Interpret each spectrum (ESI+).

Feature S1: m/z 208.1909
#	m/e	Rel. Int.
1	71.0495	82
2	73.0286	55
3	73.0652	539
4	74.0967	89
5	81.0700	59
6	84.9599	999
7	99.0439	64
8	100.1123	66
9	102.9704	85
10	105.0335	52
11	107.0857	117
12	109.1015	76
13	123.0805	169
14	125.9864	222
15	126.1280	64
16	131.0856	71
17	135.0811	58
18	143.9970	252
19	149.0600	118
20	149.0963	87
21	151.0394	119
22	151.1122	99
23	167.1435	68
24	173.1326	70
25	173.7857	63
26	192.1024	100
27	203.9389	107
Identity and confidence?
Best ion formula, uncertain: C10H26NO3+. This scan alone may not settle the call. Some main peaks are unassigned, so the spectrum may be mixed. Eluted at 2.7 min.

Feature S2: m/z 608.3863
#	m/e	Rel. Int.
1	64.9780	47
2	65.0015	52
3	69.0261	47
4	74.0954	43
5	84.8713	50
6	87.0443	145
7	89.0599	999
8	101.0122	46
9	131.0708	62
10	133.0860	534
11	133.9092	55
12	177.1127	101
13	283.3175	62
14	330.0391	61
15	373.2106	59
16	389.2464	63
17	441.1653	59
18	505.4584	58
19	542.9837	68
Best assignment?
[M+NH4]+ of C26H54O14, probably HO-PEG13-OH, OCCOCCOCCOCCOCCOCCOCCOCCOCCOCCOCCOCCOCCO. This scan alone may not settle the call. (p = 0.74). Eluted at 2.7 min.
Peaks:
  65.0015 = C4HO+
  87.0443 = C4H7O2+
  89.0599 = C4H9O2+ from *CCOCCO
  131.0708 = C6H11O3+
  133.0860 = C6H13O3+ from *CCOCCOCCO
  177.1127 = C8H17O4+ from *CCOCCOCCOCCO
Possible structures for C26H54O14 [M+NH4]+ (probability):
  HO-PEG13-OH, OCCOCCOCCOCCOCCOCCOCCOCCOCCOCCOCCOCCOCCO, p=0.74
  none of these, p=0.26

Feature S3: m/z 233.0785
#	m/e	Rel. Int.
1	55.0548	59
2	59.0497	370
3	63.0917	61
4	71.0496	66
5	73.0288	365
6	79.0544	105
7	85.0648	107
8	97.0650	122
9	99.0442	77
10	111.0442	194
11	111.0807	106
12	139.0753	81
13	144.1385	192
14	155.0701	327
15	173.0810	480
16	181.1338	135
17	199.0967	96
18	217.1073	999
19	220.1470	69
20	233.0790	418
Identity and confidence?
By mass alone: 111.0807 C7H11O+, 111.0442 C6H7O2+, 99.0442 C5H7O2+, 97.0650 C6H9O+, 85.0648 C5H9O+, 79.0544 C6H7+, 73.0288 C3H5O2+, 71.0496 C4H7O+, 59.0497 C3H7O+, 55.0548 C4H7+. No formula scored well. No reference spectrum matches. Eluted at 2.6 min.

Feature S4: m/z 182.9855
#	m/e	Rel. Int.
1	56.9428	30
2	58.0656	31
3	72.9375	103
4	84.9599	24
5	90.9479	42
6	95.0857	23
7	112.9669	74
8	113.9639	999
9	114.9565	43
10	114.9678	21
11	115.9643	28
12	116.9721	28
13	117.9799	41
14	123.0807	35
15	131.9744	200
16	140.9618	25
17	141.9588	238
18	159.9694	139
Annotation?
Likely inorganic or metal-containing ion. (p = 0.80). Eluted at 2.7 min.

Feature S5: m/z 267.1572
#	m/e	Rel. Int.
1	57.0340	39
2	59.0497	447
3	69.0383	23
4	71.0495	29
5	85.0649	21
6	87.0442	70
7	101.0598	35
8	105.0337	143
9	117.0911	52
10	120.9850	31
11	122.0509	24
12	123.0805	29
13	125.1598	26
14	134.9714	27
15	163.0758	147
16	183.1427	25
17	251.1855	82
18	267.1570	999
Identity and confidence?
By mass alone: 123.0805 C8H11O+, 117.0911 C6H13O2+, 101.0598 C5H9O2+, 87.0442 C4H7O2+, 71.0495 C4H7O+, 59.0497 C3H7O+, 57.0340 C3H5O+. Ranked ion formulas (unconfirmed): C13H24NaO4+ (69% of fragment height). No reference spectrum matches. Eluted at 2.7 min.

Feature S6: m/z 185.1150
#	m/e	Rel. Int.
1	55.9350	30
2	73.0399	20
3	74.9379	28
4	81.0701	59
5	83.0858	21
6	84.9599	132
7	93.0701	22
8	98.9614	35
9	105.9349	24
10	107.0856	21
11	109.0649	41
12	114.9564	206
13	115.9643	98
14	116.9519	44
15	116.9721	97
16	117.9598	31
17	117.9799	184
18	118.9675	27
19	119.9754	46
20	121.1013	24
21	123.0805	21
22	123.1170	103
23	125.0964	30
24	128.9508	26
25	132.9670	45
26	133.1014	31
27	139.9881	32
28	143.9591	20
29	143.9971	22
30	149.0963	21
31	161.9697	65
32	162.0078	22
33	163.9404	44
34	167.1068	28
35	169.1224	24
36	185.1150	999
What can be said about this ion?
Likely inorganic or metal-containing ion. This scan alone may not settle the call. (p = 0.78). Eluted at 2.7 min.

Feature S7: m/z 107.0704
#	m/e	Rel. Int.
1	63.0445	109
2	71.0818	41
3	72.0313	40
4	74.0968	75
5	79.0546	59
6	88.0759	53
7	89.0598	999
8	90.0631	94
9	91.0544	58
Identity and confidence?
C4H11O3+; most likely C4H10O3 as [M+H]+. No structure assigned. This scan alone may not settle the call. (p = 0.91). Eluted at 2.7 min.
Peaks:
  63.0445 = C2H7O2+ (loss of C2H4O)
  89.0598 = C4H9O2+ (loss of H2O)
Possible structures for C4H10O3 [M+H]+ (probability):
  Diethylene glycol, OCCOCCO, p=0.30
  1,2,4-Butanetriol, OCCC(O)CO, p=0.16
  1-Deoxy-threitol, CC(O)C(O)CO, p=0.08
  3-methoxypropane-1,2-diol, COCC(O)CO, p=0.07
  none of these, p=0.39

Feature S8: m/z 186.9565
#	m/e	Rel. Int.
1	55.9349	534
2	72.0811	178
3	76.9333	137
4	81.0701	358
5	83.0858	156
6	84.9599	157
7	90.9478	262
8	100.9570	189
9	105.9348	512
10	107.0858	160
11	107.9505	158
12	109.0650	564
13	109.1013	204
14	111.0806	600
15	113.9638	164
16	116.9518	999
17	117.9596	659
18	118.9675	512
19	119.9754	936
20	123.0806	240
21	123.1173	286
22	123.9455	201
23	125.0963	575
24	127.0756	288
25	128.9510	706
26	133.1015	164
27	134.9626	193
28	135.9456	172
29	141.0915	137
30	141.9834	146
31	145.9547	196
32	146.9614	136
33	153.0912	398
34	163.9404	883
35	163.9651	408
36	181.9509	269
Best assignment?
Likely inorganic or metal-containing ion. (p = 0.80). Eluted at 2.7 min.

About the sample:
Acquired on: Q Exactive
Study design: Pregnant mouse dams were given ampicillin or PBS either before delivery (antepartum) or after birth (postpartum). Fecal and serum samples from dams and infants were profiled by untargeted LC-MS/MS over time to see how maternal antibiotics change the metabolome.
Method: C18 positive mode DDA Q Exactive
Run type: blank
Study: Maternal Infant Mouse Antibiotics
